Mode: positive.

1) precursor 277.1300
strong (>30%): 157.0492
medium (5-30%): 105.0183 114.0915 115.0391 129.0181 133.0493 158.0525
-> Small ions: 115.0391 C5H7O3+, 114.0915 C6H12NO+, 105.0183 C3H5O4+. No confident formula. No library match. It comes off at 1.9 min.

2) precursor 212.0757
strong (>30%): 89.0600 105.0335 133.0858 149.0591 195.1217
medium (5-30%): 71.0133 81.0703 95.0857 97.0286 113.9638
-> Best ion formula, uncertain: C6H14NO7+. It comes off at 1.9 min.

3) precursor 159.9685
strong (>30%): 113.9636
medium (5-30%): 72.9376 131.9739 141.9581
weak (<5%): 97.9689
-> Reads as inorganic or metal-containing ion. It comes off at 1.9 min.

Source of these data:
Listed for the study as a whole: Bacteria, Fungi
Acquired on: Q Exactive Plus
Sample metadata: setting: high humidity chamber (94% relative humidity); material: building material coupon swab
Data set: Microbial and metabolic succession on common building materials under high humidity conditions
